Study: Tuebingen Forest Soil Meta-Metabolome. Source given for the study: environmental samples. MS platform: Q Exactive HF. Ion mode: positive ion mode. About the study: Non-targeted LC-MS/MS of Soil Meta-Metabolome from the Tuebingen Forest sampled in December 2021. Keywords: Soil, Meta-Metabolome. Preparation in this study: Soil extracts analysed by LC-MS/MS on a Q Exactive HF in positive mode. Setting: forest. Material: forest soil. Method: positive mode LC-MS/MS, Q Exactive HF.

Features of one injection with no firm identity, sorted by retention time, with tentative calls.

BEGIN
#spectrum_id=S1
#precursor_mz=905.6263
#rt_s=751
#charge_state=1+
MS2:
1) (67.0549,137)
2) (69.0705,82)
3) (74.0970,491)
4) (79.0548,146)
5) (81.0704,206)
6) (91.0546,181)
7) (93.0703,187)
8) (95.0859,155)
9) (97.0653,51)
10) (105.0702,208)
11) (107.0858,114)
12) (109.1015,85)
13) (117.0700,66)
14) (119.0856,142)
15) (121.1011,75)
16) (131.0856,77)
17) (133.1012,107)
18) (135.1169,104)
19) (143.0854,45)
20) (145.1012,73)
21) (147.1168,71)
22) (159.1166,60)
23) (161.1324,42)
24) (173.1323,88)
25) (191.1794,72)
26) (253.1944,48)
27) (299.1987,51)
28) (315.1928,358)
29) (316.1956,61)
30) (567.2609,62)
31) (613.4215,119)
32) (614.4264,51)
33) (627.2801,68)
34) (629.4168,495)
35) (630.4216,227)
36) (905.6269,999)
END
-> Fragments with one fitting formula: 143.0854 C11H11+, 119.0856 C9H11+, 117.0700 C9H9+, 109.1015 C8H13+, 107.0858 C8H11+, 105.0702 C8H9+, 97.0653 C6H9O+, 95.0859 C7H11+, 93.0703 C7H9+, 91.0546 C7H7+, 81.0704 C6H9+. Commonly read as 91.0546 (benzyl or tropylium), though other structures fit.

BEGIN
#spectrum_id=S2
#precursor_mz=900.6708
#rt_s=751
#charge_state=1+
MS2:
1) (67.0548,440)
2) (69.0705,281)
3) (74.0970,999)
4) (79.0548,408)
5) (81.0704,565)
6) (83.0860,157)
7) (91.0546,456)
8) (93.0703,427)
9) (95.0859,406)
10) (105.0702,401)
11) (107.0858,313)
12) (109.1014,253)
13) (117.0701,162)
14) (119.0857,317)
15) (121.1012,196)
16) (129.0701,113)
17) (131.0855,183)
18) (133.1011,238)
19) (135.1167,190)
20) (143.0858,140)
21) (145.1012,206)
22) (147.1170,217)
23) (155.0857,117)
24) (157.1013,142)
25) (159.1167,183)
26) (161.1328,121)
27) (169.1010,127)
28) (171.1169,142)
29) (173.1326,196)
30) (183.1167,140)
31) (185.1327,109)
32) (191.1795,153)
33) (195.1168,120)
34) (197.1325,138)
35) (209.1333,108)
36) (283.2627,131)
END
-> Fragments with one fitting formula: 169.1010 C13H13+, 155.0857 C12H11+, 143.0858 C11H11+, 129.0701 C10H9+, 119.0857 C9H11+, 117.0701 C9H9+, 109.1014 C8H13+, 107.0858 C8H11+, 105.0702 C8H9+, 95.0859 C7H11+, 93.0703 C7H9+, 91.0546 C7H7+, 83.0860 C6H11+, 81.0704 C6H9+, 79.0548 C6H7+. Commonly read as 91.0546 (benzyl or tropylium), though other structures fit.

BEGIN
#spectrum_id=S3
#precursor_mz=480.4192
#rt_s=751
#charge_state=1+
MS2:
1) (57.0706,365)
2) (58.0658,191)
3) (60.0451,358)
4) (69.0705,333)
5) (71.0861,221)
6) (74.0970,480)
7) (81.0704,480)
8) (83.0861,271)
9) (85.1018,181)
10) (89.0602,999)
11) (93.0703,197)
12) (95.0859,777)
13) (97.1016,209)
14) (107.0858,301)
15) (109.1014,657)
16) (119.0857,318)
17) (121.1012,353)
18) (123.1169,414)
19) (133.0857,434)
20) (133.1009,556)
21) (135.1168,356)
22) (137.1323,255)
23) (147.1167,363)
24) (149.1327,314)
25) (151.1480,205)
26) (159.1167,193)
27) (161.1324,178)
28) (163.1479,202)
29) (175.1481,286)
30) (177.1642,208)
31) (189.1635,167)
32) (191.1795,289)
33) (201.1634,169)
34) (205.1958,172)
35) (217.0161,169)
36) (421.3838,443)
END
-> Ion formula C33H54NO+; adduct and structure open. Another ion of the same compound would help confirm this.
Peak formulas, by exact mass: m/z 57.0706 C4H9+; m/z 58.0658 C3H8N+; m/z 60.0451 C2H6NO+; m/z 69.0705 C5H9+; m/z 71.0861 C5H11+; m/z 74.0970 C4H12N+; m/z 81.0704 C6H9+; m/z 83.0861 C6H11+; m/z 85.1018 C6H13+; m/z 93.0703 C7H9+; m/z 95.0859 C7H11+; m/z 97.1016 C7H13+; m/z 107.0858 C8H11+; m/z 109.1014 C8H13+; m/z 119.0857 C9H11+; m/z 137.1323 C10H17+; m/z 151.1480 C11H19+; m/z 163.1479 C12H19+; m/z 175.1481 C13H19+; m/z 177.1642 C13H21+; m/z 189.1635 C14H21+; m/z 191.1795 C14H23+; m/z 201.1634 C15H21+; m/z 205.1958 C15H25+; m/z 421.3838 C31H49+

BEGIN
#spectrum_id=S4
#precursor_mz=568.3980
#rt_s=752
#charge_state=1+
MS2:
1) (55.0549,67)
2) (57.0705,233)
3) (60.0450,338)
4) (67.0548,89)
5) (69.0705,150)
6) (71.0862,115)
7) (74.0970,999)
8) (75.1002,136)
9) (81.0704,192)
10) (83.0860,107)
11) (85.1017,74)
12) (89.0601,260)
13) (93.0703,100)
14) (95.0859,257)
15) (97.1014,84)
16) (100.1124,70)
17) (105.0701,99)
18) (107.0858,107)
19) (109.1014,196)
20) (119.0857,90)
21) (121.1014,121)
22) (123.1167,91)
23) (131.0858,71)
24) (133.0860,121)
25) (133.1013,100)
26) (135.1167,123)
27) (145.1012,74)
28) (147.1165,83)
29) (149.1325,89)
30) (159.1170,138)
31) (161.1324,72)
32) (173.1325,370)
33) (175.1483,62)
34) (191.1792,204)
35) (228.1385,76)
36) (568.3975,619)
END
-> Fragments with one fitting formula: 119.0857 C9H11+, 109.1014 C8H13+, 107.0858 C8H11+, 105.0701 C8H9+, 100.1124 C6H14N+, 97.1014 C7H13+, 95.0859 C7H11+, 93.0703 C7H9+, 89.0601 C4H9O2+, 85.1017 C6H13+, 83.0860 C6H11+, 81.0704 C6H9+, 74.0970 C4H12N+. Commonly read as 89.0601 (polyethylene glycol unit), though other structures fit.

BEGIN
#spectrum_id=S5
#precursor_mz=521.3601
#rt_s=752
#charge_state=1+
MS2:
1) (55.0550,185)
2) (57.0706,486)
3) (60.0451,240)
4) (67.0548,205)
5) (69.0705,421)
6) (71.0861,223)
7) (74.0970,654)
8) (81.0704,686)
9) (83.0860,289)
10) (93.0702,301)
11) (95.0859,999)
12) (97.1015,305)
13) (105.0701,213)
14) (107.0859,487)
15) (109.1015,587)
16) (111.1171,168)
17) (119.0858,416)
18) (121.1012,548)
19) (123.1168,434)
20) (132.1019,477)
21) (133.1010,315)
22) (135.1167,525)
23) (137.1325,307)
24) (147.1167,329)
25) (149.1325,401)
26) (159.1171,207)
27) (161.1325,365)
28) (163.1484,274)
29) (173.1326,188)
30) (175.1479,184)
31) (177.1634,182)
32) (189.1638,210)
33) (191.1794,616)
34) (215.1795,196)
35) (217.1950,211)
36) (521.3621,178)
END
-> Fragments with one fitting formula: 163.1484 C12H19+, 137.1325 C10H17+, 132.1019 C6H14NO2+, 119.0858 C9H11+, 111.1171 C8H15+, 109.1015 C8H13+, 107.0859 C8H11+, 105.0701 C8H9+, 97.1015 C7H13+, 95.0859 C7H11+, 93.0702 C7H9+, 83.0860 C6H11+, 81.0704 C6H9+, 74.0970 C4H12N+.

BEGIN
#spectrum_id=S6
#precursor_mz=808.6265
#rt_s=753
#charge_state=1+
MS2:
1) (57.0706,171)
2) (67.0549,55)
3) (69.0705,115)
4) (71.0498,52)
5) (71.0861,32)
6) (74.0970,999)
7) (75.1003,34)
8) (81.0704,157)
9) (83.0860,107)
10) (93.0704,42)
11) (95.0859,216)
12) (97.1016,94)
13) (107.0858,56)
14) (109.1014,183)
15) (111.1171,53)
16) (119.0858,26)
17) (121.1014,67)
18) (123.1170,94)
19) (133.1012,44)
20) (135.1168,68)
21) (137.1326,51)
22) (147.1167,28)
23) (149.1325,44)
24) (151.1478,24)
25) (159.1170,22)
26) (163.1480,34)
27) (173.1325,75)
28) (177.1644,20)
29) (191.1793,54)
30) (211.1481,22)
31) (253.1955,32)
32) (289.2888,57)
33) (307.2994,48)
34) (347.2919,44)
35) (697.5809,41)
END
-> Fragments with one fitting formula: 137.1326 C10H17+, 111.1171 C8H15+, 109.1014 C8H13+, 107.0858 C8H11+, 97.1016 C7H13+, 95.0859 C7H11+, 83.0860 C6H11+, 81.0704 C6H9+.

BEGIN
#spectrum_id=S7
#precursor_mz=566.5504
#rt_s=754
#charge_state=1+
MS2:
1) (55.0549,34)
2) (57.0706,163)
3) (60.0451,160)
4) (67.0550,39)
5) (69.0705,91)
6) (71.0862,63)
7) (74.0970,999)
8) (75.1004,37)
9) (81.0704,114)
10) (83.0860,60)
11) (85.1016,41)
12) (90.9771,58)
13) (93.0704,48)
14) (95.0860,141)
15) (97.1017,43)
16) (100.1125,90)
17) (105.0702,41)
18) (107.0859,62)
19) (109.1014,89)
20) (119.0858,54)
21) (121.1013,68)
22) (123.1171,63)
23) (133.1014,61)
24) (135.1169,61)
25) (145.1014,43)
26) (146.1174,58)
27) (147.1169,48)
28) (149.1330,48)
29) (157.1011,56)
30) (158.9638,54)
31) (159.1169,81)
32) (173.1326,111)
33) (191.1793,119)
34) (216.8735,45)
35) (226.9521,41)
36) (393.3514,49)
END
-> Tentative composition C36H72NO3+. The call may need more than this one scan.
Peak formulas, by exact mass: m/z 57.0706 C4H9+; m/z 60.0451 C2H6NO+; m/z 69.0705 C5H9+; m/z 71.0862 C5H11+; m/z 74.0970 C4H12N+; m/z 81.0704 C6H9+; m/z 83.0860 C6H11+; m/z 85.1016 C6H13+; m/z 93.0704 C7H9+; m/z 95.0860 C7H11+; m/z 97.1017 C7H13+; m/z 100.1125 C6H14N+; m/z 105.0702 C8H9+; m/z 107.0859 C8H11+; m/z 109.1014 C8H13+; m/z 119.0858 C9H11+; m/z 146.1174 C7H16NO2+; m/z 191.1793 C14H23+

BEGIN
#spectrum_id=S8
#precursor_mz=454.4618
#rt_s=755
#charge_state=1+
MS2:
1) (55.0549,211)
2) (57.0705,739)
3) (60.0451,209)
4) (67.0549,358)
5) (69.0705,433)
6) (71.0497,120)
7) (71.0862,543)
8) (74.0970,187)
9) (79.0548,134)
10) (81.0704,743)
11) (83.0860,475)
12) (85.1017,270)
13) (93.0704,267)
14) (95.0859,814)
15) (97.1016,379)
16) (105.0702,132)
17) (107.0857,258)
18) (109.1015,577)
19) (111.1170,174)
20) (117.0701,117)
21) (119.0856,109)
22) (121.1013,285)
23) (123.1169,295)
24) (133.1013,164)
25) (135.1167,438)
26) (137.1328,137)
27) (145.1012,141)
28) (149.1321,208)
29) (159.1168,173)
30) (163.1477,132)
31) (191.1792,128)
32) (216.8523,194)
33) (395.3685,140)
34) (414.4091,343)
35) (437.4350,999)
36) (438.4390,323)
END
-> Tentative composition C29H60NO2+.
Peak formulas, by exact mass: m/z 55.0549 C4H7+; m/z 57.0705 C4H9+; m/z 67.0549 C5H7+; m/z 69.0705 C5H9+; m/z 71.0497 C4H7O+; m/z 71.0862 C5H11+; m/z 79.0548 C6H7+; m/z 81.0704 C6H9+; m/z 83.0860 C6H11+; m/z 85.1017 C6H13+; m/z 93.0704 C7H9+; m/z 95.0859 C7H11+; m/z 97.1016 C7H13+; m/z 105.0702 C8H9+; m/z 107.0857 C8H11+; m/z 109.1015 C8H13+; m/z 111.1170 C8H15+; m/z 119.0856 C9H11+; m/z 137.1328 C10H17+; m/z 163.1477 C12H19+; m/z 191.1792 C14H23+; m/z 437.4350 C29H57O2+

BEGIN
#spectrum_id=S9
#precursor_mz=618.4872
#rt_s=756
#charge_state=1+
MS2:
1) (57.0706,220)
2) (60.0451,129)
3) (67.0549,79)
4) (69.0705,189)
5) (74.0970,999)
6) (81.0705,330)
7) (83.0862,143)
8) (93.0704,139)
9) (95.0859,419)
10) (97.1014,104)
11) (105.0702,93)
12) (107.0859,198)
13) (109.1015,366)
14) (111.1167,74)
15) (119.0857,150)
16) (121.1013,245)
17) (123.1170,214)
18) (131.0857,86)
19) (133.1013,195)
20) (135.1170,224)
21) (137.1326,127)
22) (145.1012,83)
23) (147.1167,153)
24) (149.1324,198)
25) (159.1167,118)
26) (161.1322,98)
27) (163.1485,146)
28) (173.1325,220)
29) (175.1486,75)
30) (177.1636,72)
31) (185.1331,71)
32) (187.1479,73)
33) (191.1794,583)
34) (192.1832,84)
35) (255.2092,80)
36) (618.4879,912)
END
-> Tentative composition C41H64NO3+.
Peak formulas, by exact mass: m/z 57.0706 C4H9+; m/z 60.0451 C2H6NO+; m/z 67.0549 C5H7+; m/z 69.0705 C5H9+; m/z 74.0970 C4H12N+; m/z 81.0705 C6H9+; m/z 83.0862 C6H11+; m/z 93.0704 C7H9+; m/z 95.0859 C7H11+; m/z 97.1014 C7H13+; m/z 105.0702 C8H9+; m/z 107.0859 C8H11+; m/z 109.1015 C8H13+; m/z 111.1167 C8H15+; m/z 119.0857 C9H11+; m/z 137.1326 C10H17+; m/z 163.1485 C12H19+; m/z 175.1486 C13H19+; m/z 177.1636 C13H21+; m/z 187.1479 C14H19+; m/z 191.1794 C14H23+; m/z 618.4879 precursor

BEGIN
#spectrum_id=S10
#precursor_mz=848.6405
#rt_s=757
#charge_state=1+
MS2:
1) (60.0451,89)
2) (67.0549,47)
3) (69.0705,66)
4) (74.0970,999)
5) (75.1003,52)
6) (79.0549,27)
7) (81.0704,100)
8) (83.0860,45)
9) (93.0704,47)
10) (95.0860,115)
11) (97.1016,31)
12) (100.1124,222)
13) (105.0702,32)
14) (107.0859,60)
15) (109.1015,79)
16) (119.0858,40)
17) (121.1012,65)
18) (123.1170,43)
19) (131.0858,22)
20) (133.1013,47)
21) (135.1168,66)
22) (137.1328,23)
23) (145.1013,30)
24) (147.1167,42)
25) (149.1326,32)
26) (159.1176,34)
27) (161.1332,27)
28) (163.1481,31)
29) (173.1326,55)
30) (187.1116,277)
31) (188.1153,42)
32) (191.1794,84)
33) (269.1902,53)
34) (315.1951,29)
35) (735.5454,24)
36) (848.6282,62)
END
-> Fragments with one fitting formula: 109.1015 C8H13+, 107.0859 C8H11+, 100.1124 C6H14N+, 95.0860 C7H11+, 81.0704 C6H9+.

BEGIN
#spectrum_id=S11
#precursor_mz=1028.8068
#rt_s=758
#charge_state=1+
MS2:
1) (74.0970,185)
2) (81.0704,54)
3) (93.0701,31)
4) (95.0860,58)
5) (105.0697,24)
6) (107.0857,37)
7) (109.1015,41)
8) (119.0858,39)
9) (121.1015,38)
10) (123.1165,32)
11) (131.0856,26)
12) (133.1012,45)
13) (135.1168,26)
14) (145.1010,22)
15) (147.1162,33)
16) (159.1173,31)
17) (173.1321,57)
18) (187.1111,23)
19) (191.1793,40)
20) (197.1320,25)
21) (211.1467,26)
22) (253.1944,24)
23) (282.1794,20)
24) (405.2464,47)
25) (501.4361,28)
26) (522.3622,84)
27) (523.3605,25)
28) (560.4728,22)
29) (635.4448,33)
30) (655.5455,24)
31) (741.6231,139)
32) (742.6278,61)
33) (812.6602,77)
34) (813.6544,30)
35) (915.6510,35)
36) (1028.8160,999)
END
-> Fragments with one fitting formula: 119.0858 C9H11+, 109.1015 C8H13+, 107.0857 C8H11+, 105.0697 C8H9+, 95.0860 C7H11+, 93.0701 C7H9+.

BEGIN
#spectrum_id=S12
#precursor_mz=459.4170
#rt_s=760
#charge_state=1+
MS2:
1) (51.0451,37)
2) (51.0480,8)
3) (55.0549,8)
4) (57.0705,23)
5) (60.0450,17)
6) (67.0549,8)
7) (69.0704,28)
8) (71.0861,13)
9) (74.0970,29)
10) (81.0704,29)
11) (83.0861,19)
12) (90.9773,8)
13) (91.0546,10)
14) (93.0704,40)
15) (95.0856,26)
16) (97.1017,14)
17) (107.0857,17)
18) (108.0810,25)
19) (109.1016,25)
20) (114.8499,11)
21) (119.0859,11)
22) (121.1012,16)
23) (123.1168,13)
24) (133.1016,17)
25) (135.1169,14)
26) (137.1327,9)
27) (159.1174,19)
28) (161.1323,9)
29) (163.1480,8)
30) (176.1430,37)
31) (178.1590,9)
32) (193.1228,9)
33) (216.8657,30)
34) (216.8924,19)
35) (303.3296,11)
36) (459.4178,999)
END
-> Ion C29H56NaO2+, likely [M+Na]+ of C29H56O2; structure open. Another ion of the same compound would help confirm this.
Peak formulas, by exact mass: m/z 55.0549 C4H7+; m/z 57.0705 C4H9+; m/z 67.0549 C5H7+; m/z 69.0704 C5H9+; m/z 71.0861 C5H11+; m/z 81.0704 C6H9+; m/z 83.0861 C6H11+; m/z 91.0546 C7H7+; m/z 93.0704 C7H9+; m/z 95.0856 C7H11+; m/z 97.1017 C7H13+; m/z 107.0857 C8H11+; m/z 109.1016 C8H13+; m/z 119.0859 C9H11+; m/z 137.1327 C10H17+; m/z 163.1480 C12H19+; m/z 459.4178 precursor

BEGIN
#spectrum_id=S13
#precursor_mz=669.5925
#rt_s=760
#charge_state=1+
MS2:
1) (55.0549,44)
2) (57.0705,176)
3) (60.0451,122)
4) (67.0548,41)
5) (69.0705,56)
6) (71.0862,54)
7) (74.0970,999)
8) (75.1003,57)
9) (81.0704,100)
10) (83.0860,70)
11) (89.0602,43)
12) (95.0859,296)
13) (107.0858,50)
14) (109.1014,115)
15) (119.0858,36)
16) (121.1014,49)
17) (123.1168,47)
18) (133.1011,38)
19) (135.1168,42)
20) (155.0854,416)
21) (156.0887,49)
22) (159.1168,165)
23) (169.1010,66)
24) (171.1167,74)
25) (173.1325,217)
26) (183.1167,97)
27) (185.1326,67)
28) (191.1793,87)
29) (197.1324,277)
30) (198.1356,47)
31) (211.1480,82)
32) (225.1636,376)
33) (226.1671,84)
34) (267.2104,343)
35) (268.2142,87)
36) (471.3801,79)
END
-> Fragments with one fitting formula: 169.1010 C13H13+, 155.0854 C12H11+, 109.1014 C8H13+, 107.0858 C8H11+, 95.0859 C7H11+, 83.0860 C6H11+, 81.0704 C6H9+.

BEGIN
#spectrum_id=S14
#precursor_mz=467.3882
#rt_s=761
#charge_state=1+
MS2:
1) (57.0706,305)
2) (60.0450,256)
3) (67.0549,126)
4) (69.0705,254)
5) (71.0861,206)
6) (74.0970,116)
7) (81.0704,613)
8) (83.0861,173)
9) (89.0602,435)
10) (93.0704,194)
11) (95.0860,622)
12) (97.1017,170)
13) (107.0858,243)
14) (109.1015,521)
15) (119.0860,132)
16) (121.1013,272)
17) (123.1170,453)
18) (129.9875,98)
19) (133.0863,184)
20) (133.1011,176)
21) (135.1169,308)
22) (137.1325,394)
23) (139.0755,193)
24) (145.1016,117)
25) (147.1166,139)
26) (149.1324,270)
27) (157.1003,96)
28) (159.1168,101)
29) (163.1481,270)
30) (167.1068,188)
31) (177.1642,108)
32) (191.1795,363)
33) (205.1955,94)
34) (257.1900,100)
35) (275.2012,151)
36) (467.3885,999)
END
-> Ion C32H51O2+, likely [M+H]+ of C32H50O2; structure open. Likely class: Prenol lipids.
Peak formulas, by exact mass: m/z 57.0706 C4H9+; m/z 67.0549 C5H7+; m/z 69.0705 C5H9+; m/z 71.0861 C5H11+; m/z 81.0704 C6H9+; m/z 83.0861 C6H11+; m/z 93.0704 C7H9+; m/z 95.0860 C7H11+; m/z 97.1017 C7H13+; m/z 107.0858 C8H11+; m/z 109.1015 C8H13+; m/z 119.0860 C9H11+; m/z 137.1325 C10H17+; m/z 139.0755 C8H11O2+; m/z 163.1481 C12H19+; m/z 167.1068 C10H15O2+; m/z 177.1642 C13H21+; m/z 191.1795 C14H23+; m/z 205.1955 C15H25+; m/z 257.1900 C18H25O+; m/z 275.2012 C18H27O2+; m/z 467.3885 precursor

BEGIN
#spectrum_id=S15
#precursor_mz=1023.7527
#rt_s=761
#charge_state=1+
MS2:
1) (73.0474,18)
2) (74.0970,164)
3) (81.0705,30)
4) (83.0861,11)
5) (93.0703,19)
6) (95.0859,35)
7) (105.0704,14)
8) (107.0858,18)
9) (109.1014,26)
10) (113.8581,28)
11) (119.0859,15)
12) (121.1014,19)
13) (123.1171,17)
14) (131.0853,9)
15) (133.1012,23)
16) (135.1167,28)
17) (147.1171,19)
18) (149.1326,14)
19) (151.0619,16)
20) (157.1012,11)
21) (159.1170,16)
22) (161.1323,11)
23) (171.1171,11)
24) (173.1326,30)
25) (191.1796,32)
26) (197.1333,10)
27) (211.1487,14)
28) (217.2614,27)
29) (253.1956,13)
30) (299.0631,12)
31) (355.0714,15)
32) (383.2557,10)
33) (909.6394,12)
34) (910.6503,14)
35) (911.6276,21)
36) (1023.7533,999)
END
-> Fragments with one fitting formula: 151.0619 C6H7N4O+, 119.0859 C9H11+, 109.1014 C8H13+, 107.0858 C8H11+, 105.0704 C8H9+, 95.0859 C7H11+, 93.0703 C7H9+.

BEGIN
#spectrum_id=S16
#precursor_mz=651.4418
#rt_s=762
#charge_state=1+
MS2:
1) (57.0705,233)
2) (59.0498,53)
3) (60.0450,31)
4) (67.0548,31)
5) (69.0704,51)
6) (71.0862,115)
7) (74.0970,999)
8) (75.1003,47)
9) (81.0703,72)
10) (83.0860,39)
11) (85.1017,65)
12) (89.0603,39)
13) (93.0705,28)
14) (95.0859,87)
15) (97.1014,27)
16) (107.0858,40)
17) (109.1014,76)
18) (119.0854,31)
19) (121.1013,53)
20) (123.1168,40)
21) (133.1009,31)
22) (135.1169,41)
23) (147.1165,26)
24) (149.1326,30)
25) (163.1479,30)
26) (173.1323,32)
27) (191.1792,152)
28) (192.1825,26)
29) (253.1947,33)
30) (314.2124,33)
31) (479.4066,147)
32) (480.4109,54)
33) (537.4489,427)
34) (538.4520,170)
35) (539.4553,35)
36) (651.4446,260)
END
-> Fragments with one fitting formula: 109.1014 C8H13+, 95.0859 C7H11+, 85.1017 C6H13+, 81.0703 C6H9+, 69.0704 C5H9+.
